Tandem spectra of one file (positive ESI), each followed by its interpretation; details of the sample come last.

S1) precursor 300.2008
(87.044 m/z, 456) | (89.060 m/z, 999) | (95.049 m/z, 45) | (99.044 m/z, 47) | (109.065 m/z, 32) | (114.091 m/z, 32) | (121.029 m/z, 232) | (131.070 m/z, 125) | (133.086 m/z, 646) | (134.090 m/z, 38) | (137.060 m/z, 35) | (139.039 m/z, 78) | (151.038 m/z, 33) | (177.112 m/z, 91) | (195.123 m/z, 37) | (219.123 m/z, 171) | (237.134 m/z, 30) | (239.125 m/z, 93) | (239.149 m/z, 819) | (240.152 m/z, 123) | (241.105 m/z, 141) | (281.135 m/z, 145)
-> [M+NH4]+ of C12H26O7; best candidate, uncertain: Hexaethylene glycol, OCCOCCOCCOCCOCCOCCO. Estimated probability 0.68. Elutes at 57 s.
Fragment ions: 87.044 = C4H7O2+; 89.060 = C4H9O2+; 95.049 = C6H7O+; 99.044 = C5H7O2+; 121.029 = C7H5O2+ (loss of C5H25NO5); 131.070 = C6H11O3+ (loss of C6H19NO4); 133.086 = C6H13O3+ (loss of C6H17NO4); 139.039 = C7H7O3+ (loss of C5H23NO4); 219.123 = C10H19O5+ (loss of C2H11NO2); 239.149 = C10H23O6+ (loss of C2H7NO)
Structure candidates for C12H26O7 [M+NH4]+, most likely first: 68% Hexaethylene glycol, OCCOCCOCCOCCOCCOCCO; 32% something else

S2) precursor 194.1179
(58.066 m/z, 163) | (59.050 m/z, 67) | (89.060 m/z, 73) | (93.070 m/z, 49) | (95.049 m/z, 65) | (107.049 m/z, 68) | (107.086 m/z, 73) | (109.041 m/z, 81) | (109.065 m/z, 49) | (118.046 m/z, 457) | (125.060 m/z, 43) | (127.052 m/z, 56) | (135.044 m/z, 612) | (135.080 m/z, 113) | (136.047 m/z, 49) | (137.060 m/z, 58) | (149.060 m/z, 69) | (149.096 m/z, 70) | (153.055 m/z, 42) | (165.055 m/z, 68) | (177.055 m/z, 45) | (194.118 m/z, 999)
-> Ion C11H16NO2+, likely [M+H]+ of C11H15NO2; structure open. Estimated probability 0.74. Elutes at 53 s.
Fragment ions: 58.066 = C3H8N+ (loss of C8H8O2); 59.050 = C3H7O+ (loss of C8H9NO); 93.070 = C7H9+ (loss of C4H7NO2); 95.049 = C6H7O+ (loss of C5H9NO); 107.049 = C7H7O+ (loss of C4H9NO); 107.086 = C8H11+ (loss of C3H5NO2); 109.065 = C7H9O+ (loss of C4H7NO); 125.060 = C7H9O2+ (loss of C4H7N); 135.044 = C8H7O2+ (loss of C3H9N); 135.080 = C9H11O+ (loss of C2H5NO); 137.060 = C8H9O2+ (loss of C3H7N); 149.060 = C9H9O2+ (loss of C2H7N); 149.096 = C10H13O+ (loss of CH3NO); 194.118 = C11H16NO2+ precursor

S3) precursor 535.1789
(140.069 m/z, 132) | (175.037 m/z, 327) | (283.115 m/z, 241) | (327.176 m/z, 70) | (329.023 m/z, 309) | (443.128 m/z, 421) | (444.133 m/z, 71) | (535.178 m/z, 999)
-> [M+H]+ of C25H25F3N4O6; best candidate, uncertain: O=[N+]([O-])c1cn2c(n1)OC(COc1ccc(N3CCC(OCc4ccc(OC(F)(F)F)cc4)CC3)cc1)C2. A better scan would help confirm this. Estimated probability 0.57. Elutes at 53 s.
Fragment ions: 140.069 = C5H9F3N+; 443.128 = C22H19F2N3O5+•; 535.178 = C25H26F3N4O6+ precursor
Structure candidates for C25H25F3N4O6 [M+H]+, most likely first: 57% O=[N+]([O-])c1cn2c(n1)OC(COc1ccc(N3CCC(OCc4ccc(OC(F)(F)F)cc4)CC3)cc1)C2; 43% something else

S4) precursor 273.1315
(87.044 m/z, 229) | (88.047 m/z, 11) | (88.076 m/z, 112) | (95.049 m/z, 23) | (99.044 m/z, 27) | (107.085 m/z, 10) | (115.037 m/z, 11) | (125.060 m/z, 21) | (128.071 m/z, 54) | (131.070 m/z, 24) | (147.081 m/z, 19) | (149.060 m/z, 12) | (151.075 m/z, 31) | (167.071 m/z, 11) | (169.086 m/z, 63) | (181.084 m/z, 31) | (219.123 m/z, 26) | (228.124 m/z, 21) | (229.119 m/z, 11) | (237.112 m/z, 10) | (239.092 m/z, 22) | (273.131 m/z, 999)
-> Tentative composition C11H22NaO6+. Another ion of the same compound would help confirm this. Estimated probability 0.76. Elutes at 47 s.
Fragment ions: 87.044 = C4H7O2+ (loss of C7H15NaO4); 95.049 = C6H7O+ (loss of C5H15NaO5); 99.044 = C5H7O2+ (loss of C6H15NaO4); 107.085 = C8H11+ (loss of C3H11NaO6); 115.037 = C3H8NaO3+ (loss of C8H14O3); 125.060 = C7H9O2+ (loss of C4H13NaO4); 131.070 = C6H11O3+ (loss of C5H11NaO3); 147.081 = C10H11O+ (loss of CH11NaO5); 149.060 = C9H9O2+ (loss of C2H13NaO4); 151.075 = C9H11O2+ (loss of C2H11NaO4); 167.071 = C9H11O3+ (loss of C2H11NaO3); 169.086 = C9H13O3+ (loss of C2H9NaO3); 181.084 = C8H14NaO3+ (loss of C3H8O3); 219.123 = C10H19O5+ (loss of CH3NaO); 273.131 = C11H22NaO6+ precursor

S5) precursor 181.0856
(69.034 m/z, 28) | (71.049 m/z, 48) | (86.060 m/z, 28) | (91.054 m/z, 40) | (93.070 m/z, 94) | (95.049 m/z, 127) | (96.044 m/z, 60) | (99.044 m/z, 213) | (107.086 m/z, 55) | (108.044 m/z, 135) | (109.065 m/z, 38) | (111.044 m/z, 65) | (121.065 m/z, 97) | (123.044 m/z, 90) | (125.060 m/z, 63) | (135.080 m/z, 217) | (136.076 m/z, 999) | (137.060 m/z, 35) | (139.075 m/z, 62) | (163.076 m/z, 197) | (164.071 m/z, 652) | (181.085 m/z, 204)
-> Ion formula C10H13O3+; adduct and structure open. A better scan would help confirm this. Much of the strong signal is not assigned to this ion. Elutes at 49 s.

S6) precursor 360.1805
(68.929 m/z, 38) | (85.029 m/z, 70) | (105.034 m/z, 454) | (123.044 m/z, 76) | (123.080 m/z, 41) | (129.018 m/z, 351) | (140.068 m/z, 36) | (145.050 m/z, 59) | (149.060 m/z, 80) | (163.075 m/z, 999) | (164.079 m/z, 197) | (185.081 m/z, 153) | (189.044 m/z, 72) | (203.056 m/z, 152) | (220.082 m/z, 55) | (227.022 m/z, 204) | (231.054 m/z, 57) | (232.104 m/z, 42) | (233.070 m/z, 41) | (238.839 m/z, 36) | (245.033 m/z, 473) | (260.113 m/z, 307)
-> Ion C20H26NO5+, likely [M+NH4]+ of C20H22O5; structure open. Class: Benzene and substituted derivatives. Estimated probability 0.87. Elutes at 46 s.
Fragment ions: 85.029 = C4H5O2+; 105.034 = C7H5O+; 123.044 = C7H7O2+; 129.018 = C5H5O4+; 145.050 = C6H9O4+; 149.060 = C9H9O2+; 163.075 = C10H11O2+ (loss of C10H15NO3); 185.081 = C9H13O4+ (loss of C11H13NO)
Structure candidates for C20H22O5 [M+NH4]+, most likely first: 30% Di(propylene glycol) dibenzoate, CC(COCC(C)OC(=O)c1ccccc1)OC(=O)c1ccccc1; 14% 2-(2-benzoyloxypropoxy)propyl benzoate, CC(COC(=O)c1ccccc1)OCC(C)OC(=O)c1ccccc1; 8% 3-(3-benzoyloxypropoxy)propyl benzoate, O=C(OCCCOCCCOC(=O)c1ccccc1)c1ccccc1; 7% 2-(1-benzoyloxypropan-2-yloxy)propyl benzoate, CC(COC(=O)c1ccccc1)OC(C)COC(=O)c1ccccc1; 41% something else

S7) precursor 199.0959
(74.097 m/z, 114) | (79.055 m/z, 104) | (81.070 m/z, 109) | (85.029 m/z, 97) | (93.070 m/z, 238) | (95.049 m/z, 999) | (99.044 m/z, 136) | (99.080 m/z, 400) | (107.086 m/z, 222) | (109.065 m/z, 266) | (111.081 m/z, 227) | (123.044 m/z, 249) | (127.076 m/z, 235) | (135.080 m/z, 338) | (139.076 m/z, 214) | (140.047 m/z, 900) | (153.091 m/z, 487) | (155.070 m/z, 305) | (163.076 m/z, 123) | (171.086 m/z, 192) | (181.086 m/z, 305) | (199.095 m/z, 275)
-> Tentative composition C10H15O4+. A better scan would help confirm this. Estimated probability 0.75. Elutes at 56 s.
Fragment ions: 79.055 = C6H7+ (loss of C4H8O4); 81.070 = C6H9+ (loss of C4H6O4); 85.029 = C4H5O2+ (loss of C6H10O2); 93.070 = C7H9+ (loss of C3H6O4); 95.049 = C6H7O+ (loss of C4H8O3); 99.044 = C5H7O2+ (loss of C5H8O2); 99.080 = C6H11O+ (loss of C4H4O3); 107.086 = C8H11+ (loss of C2H4O4); 109.065 = C7H9O+ (loss of C3H6O3); 111.081 = C7H11O+ (loss of C3H4O3); 123.044 = C7H7O2+ (loss of C3H8O2); 127.076 = C7H11O2+ (loss of C3H4O2); 135.080 = C9H11O+ (loss of CH2O2 + H2O); 139.076 = C8H11O2+ (loss of C2H4O2); 140.047 = C7H8O3+•; 153.091 = C9H13O2+ (loss of CH2O2); 155.070 = C8H11O3+ (loss of C2H4O); 163.076 = C10H11O2+ (loss of 2 H2O); 181.086 = C10H13O3+ (loss of H2O); 199.095 = C10H15O4+ precursor

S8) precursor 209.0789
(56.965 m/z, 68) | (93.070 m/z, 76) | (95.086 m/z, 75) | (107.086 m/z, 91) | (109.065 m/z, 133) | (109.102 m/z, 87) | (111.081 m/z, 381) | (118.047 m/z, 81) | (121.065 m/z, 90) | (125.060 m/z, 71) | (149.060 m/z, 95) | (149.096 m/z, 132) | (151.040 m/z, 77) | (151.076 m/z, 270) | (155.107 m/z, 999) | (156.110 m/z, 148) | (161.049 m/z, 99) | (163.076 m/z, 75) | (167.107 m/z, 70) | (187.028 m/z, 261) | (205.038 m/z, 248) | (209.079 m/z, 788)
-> Tentative composition C9H14NaO4+. Another ion of the same compound would help confirm this. Much of the strong signal is not assigned to this ion. Elutes at 57 s.

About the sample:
Sample origin: Homo sapiens
Acquired on: Q Exactive
Study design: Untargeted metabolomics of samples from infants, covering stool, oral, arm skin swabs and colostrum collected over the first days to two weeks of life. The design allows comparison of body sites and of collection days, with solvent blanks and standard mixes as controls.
This injection: material: oral cavity swab; extract: ethanol-water (9:1); method: C18 reverse phase, positive ESI, Q Exactive; time: day 14
